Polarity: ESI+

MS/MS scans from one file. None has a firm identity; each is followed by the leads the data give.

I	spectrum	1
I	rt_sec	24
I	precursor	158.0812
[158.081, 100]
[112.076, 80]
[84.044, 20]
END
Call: Likely formula C7H11NO3 ([M+H]+, ion C7H12NO3+). A better scan would help confirm this. (p = 0.91).
Possible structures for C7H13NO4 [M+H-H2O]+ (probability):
- 2-aminoheptanedioic acid, NC(CCCCC(=O)O)C(=O)O: 10%
- something else: 90%
Assigned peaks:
- 84.044 = C4H6NO+ (C3H6O2 lost)
- 112.076 = C6H10NO+ (CH2O2 lost)
- 158.081 = precursor

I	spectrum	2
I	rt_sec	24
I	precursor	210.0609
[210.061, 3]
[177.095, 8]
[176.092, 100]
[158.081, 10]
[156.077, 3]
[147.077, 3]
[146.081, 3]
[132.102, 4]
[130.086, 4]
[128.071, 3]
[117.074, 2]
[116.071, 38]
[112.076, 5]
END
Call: Composition C6H12NO7+; not identified further. A better scan would help confirm this. Some main peaks are unassigned, so the spectrum may be mixed.

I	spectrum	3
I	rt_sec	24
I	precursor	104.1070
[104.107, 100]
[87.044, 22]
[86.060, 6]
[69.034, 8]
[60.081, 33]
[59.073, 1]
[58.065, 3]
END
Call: Composition C5H14NO+; not identified further. May be an in-source fragment.

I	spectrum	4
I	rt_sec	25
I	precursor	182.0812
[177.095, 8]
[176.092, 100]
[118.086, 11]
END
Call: Composition C9H12NO3+; not identified further. A better scan would help confirm this. Some main peaks are unassigned, so the spectrum may be mixed.

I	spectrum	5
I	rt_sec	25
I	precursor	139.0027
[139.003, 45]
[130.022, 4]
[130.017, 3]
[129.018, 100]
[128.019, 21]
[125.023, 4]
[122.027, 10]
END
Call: Composition C6H3O4+; not identified further. May be an in-source fragment. Some main peaks are unassigned, so the spectrum may be mixed.

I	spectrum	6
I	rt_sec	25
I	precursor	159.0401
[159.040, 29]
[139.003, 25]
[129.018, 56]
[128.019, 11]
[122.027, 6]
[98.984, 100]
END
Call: Composition C5H7N2O4+; not identified further. A better scan would help confirm this. Some main peaks are unassigned, so the spectrum may be mixed.

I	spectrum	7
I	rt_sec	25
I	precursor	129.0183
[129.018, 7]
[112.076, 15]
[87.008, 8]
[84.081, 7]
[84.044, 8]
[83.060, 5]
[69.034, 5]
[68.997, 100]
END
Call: Composition C5H5O4+; not identified further. A better scan would help confirm this. (p = 0.97).
Possible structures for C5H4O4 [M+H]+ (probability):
- 4,5-dihydroxypyran-2-one, O=c1cc(O)c(O)co1: 11%
- 2-methylidene-1,3-dioxane-4,6-dione, C=C1OC(=O)CC(=O)O1: 4%
- O=C1C=C(O)OC(=O)C1 (in silico): 4%
- 1,4-dioxepine-5,7-dione, O=C1CC(=O)OC=CO1: 3%
- something else: 78%
Assigned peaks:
- 68.997 = C3HO2+ (C2H4O2 lost)
- 87.008 = C3H3O3+ (C2H2O lost)
- 129.018 = precursor

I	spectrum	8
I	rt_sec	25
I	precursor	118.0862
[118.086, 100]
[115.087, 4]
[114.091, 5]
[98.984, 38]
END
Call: Composition C5H12NO2+; not identified further.

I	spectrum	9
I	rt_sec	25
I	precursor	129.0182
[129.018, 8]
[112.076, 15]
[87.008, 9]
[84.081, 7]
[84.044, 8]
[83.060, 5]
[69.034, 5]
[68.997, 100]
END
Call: Composition C5H5O4+; not identified further. A better scan would help confirm this. (p = 0.97).
Possible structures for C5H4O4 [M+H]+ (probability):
- 4,5-dihydroxypyran-2-one, O=c1cc(O)c(O)co1: 11%
- 2-methylidene-1,3-dioxane-4,6-dione, C=C1OC(=O)CC(=O)O1: 4%
- O=C1C=C(O)OC(=O)C1 (in silico): 4%
- 1,4-dioxepine-5,7-dione, O=C1CC(=O)OC=CO1: 3%
- something else: 78%
Assigned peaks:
- 68.997 = C3HO2+ (C2H4O2 lost)
- 87.008 = C3H3O3+ (C2H2O lost)
- 129.018 = precursor

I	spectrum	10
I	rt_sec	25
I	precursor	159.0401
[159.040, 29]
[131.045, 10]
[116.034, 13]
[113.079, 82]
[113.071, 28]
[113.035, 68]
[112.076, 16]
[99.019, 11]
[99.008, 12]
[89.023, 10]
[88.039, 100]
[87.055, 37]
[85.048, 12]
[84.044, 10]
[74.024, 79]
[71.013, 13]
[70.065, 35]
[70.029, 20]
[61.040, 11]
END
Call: Tentatively Dihydroorotic acid, O=C(O)C1CC(O)=NC(O)=N1 or a related isomer (C5H6N2O4, [M+H]+). Likely class: Carboxylic acids and derivatives. (p = 0.58).
Possible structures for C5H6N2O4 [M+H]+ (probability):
- Dihydroorotic acid, O=C(O)C1CC(O)=NC(O)=N1: 43%
- something else: 57%
Assigned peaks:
- 70.029 = C3H4NO+ (C2H3NO3 lost)
- 71.013 = C3H3O2+ (C2H4N2O2 lost)
- 74.024 = C2H4NO2+ (C3H3NO2 lost)
- 84.044 = C4H6NO+ (CHNO3 lost)
- 87.055 = C3H7N2O+ (C2O3 lost)
- 88.039 = C3H6NO2+ (C2HNO2 lost)
- 89.023 = C3H5O3+ (C2H2N2O lost)
- 99.008 = C4H3O3+ (CH4N2O lost)
- 99.019 = C3H3N2O2+ (C2H4O2 lost)
- 113.035 = C4H5N2O2+ (CH2O2 lost)
- 116.034 = C4H6NO3+ (HNCO lost)
- 131.045 = C4H7N2O3+ (CO lost)
- 159.040 = precursor

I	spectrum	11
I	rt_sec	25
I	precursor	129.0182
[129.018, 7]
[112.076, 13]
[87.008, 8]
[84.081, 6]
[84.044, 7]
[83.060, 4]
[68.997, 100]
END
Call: Composition C5H5O4+; not identified further. A better scan would help confirm this. (p = 0.97).
Possible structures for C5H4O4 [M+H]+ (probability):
- 4,5-dihydroxypyran-2-one, O=c1cc(O)c(O)co1: 11%
- 2-methylidene-1,3-dioxane-4,6-dione, C=C1OC(=O)CC(=O)O1: 4%
- O=C1C=C(O)OC(=O)C1 (in silico): 4%
- 1,4-dioxepine-5,7-dione, O=C1CC(=O)OC=CO1: 3%
- something else: 78%
Assigned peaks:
- 68.997 = C3HO2+ (C2H4O2 lost)
- 87.008 = C3H3O3+ (C2H2O lost)
- 129.018 = precursor

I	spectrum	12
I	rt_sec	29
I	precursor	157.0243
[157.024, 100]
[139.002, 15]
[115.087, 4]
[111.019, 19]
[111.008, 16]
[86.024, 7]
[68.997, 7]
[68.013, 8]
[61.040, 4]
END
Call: [M+H]+ of C5H4N2O4; best candidate, uncertain: Orotic acid, O=C(O)c1cc(O)nc(O)n1. Likely class: Diazines. (p = 0.59).
Possible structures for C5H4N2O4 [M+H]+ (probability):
- Orotic acid, O=C(O)c1cc(O)nc(O)n1: 59%
- 5-hydroxy-6-oxo-1H-pyrimidine-2-carboxylic acid, O=C(O)c1ncc(O)c(=O)[nH]1: 7%
- 1-hydroxy-6-oxopyrimidine-4-carboxylic acid, O=C(O)c1cc(=O)n(O)cn1: 6%
- something else: 28%
Assigned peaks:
- 68.013 = C3H2NO+ (C2H3NO3 lost)
- 68.997 = C3HO2+ (C2H4N2O2 lost)
- 86.024 = C3H4NO2+ (C2HNO2 lost)
- 111.019 = C4H3N2O2+ (CH2O2 lost)
- 157.024 = precursor

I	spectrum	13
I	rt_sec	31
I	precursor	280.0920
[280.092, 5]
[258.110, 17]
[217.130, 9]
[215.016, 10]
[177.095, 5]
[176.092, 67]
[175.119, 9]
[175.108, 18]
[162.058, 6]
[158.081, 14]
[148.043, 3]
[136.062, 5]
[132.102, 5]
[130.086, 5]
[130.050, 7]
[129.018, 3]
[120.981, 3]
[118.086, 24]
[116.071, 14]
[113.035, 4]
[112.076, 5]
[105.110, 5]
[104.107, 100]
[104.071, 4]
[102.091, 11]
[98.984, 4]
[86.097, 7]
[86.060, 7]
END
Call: [M+Na]+ of C8H20NO6P: Glycero-3-phosphocholine, C[N+](C)(C)CCOP(=O)([O-])OCC(O)CO. Likely class: Glycerophospholipids. A better scan would help confirm this. (p = 0.91).
Possible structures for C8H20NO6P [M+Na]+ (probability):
- Glycero-3-phosphocholine, C[N+](C)(C)CCOP(=O)([O-])OCC(O)CO: 91%
- something else: 9%
Assigned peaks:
- 86.060 = C4H8NO+
- 86.097 = C5H12N+
- 102.091 = C5H12NO+
- 104.107 = C5H14NO+ choline
- 112.076 = C6H10NO+
- 116.071 = C5H10NO2+
- 118.086 = C5H12NO2+
- 130.050 = C5H8NO3+
- 130.086 = C6H12NO2+
- 132.102 = C6H14NO2+
- 158.081 = C7H12NO3+
- 280.092 = precursor

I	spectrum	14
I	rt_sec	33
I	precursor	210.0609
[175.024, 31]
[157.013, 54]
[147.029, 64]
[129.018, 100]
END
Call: [M+NH4]+ of C6H8O7; best candidate, uncertain: Citric acid, O=C(O)CC(O)(CC(=O)O)C(=O)O. (p = 0.52).
Possible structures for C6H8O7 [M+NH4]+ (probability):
- Citric acid, O=C(O)CC(O)(CC(=O)O)C(=O)O: 52%
- 2-(dioxiran-3-ylmethyl)-2-hydroxybutanedioic acid, O=C(O)CC(O)(CC1OO1)C(=O)O: 13%
- 1-hydroxypropane-1,1,3-tricarboxylic acid, O=C(O)CCC(O)(C(=O)O)C(=O)O: 5%
- Isocitric acid, O=C(O)CC(C(=O)O)C(O)C(=O)O: 4%
- 2-(formyloxymethyl)-2-hydroxybutanedioic acid, O=COCC(O)(CC(=O)O)C(=O)O: 4%
- something else: 22%
Assigned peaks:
- 129.018 = C5H5O4+ (CH7NO3 lost)
- 147.029 = C5H7O5+ (CH5NO2 lost)
- 157.013 = C6H5O5+ (2 H2O + NH3 lost)
- 175.024 = C6H7O6+ (H2O + NH3 lost)

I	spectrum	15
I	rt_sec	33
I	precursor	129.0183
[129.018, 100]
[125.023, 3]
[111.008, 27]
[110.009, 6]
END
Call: Likely formula C5H4O4 ([M+H]+, ion C5H5O4+). (p = 0.88).
Assigned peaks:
- 111.008 = C5H3O3+ (H2O lost)
- 129.018 = precursor

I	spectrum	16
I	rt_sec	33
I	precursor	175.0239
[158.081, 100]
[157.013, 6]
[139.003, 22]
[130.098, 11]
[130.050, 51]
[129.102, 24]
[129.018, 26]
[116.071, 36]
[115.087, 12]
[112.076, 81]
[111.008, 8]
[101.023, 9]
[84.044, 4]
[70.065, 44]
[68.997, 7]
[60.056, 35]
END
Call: Losses from the precursor: 2 H2O to 139.003, CH2O2 to 129.018. By mass alone: 157.013 C6H5O5+, 129.018 C5H5O4+, 101.023 C4H5O3+.

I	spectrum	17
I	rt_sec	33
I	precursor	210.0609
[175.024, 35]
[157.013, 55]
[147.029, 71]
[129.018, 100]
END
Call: [M+NH4]+ of C6H8O7; best candidate, uncertain: Citric acid, O=C(O)CC(O)(CC(=O)O)C(=O)O. (p = 0.52).
Possible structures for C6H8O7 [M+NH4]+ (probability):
- Citric acid, O=C(O)CC(O)(CC(=O)O)C(=O)O: 52%
- 2-(dioxiran-3-ylmethyl)-2-hydroxybutanedioic acid, O=C(O)CC(O)(CC1OO1)C(=O)O: 13%
- 1-hydroxypropane-1,1,3-tricarboxylic acid, O=C(O)CCC(O)(C(=O)O)C(=O)O: 5%
- Isocitric acid, O=C(O)CC(C(=O)O)C(O)C(=O)O: 4%
- 2-(formyloxymethyl)-2-hydroxybutanedioic acid, O=COCC(O)(CC(=O)O)C(=O)O: 4%
- something else: 22%
Assigned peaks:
- 129.018 = C5H5O4+ (CH7NO3 lost)
- 147.029 = C5H7O5+ (CH5NO2 lost)
- 157.013 = C6H5O5+ (2 H2O + NH3 lost)
- 175.024 = C6H7O6+ (H2O + NH3 lost)

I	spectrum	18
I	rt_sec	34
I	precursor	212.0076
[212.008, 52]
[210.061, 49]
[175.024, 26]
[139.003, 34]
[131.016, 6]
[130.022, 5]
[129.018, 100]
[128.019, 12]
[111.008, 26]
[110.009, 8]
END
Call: No annotation.

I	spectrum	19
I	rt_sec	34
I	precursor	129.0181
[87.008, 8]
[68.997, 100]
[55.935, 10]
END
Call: Ion formula probably C5H5O4+. (p = 0.79).
Assigned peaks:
- 68.997 = C3HO2+ (C2H4O2 lost)
- 87.008 = C3H3O3+ (C2H2O lost)
